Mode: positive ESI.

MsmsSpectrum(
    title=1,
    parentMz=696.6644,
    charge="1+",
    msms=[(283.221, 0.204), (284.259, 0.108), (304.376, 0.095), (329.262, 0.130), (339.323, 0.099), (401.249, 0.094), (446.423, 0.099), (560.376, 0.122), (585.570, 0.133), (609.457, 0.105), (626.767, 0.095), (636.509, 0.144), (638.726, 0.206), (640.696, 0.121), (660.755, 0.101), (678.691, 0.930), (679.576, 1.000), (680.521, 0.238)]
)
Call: Tentative composition C47H86NO2+. A better scan would help confirm this. tR 4459 s.

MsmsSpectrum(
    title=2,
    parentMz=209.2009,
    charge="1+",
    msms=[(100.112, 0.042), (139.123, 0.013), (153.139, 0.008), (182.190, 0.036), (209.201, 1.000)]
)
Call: Likely formula C13H24N2 ([M+H]+, ion C13H25N2+). tR 4429 s.
Fragment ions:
- 209.201 C13H25N2+ (precursor)
- 182.190 C12H24N+ (HCN lost)
- 153.139 C9H17N2+ (C4H8 lost)
- 139.123 C8H15N2+ (C5H10 lost)
- 100.112 C6H14N+ (C7H11N lost)

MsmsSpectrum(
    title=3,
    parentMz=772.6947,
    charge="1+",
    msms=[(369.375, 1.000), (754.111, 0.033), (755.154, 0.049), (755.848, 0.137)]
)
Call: Tentative composition C53H90NO2+. A better scan would help confirm this. tR 4426 s.

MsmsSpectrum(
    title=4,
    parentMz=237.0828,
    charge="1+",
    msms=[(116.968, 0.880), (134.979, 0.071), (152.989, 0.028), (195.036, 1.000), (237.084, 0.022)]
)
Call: Reads as calcium adduct ion (CaC8H21O3S+). tR 4444 s.

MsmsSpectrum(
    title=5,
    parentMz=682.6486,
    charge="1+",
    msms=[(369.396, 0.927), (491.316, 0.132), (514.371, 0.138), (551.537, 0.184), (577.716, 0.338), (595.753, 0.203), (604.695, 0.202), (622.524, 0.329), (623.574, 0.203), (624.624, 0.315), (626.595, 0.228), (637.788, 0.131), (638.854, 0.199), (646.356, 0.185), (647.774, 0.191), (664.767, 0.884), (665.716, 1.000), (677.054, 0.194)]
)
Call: Tentative composition C46H84NO2+. A better scan would help confirm this. tR 4438 s.

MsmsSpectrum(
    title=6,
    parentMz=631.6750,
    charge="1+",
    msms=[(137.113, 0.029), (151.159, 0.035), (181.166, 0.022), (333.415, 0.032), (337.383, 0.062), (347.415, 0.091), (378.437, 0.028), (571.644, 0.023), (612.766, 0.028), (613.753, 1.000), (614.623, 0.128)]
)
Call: The ion is C44H87O+. A better scan would help confirm this. Much of the strong signal is not assigned to this ion. tR 4437 s.

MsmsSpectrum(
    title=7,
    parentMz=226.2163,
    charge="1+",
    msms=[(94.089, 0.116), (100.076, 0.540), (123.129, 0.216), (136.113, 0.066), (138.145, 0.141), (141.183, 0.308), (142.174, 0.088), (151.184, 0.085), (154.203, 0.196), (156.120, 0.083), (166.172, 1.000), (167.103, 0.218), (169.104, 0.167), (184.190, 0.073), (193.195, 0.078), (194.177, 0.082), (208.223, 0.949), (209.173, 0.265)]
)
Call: Tentative composition C14H28NO+. Much of the strong signal is not assigned to this ion. tR 4433 s.

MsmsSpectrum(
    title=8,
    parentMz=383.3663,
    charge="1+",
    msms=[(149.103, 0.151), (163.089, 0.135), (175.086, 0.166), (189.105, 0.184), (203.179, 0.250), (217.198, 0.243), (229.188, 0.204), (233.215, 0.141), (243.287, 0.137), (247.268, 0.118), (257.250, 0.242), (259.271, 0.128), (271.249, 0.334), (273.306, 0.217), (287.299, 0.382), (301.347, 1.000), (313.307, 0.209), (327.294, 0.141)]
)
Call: Tentative composition C28H47+. A better scan would help confirm this. Much of the strong signal is not assigned to this ion. tR 4439 s.

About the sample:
Source: Homo sapiens
Instrument: LTQ Orbitrap Velos
Study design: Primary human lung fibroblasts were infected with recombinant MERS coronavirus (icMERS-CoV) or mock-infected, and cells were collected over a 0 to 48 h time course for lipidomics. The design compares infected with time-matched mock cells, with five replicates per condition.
Treatment: mock infection (no virus)
Material: primary lung fibroblasts
Time: 0 h
Method: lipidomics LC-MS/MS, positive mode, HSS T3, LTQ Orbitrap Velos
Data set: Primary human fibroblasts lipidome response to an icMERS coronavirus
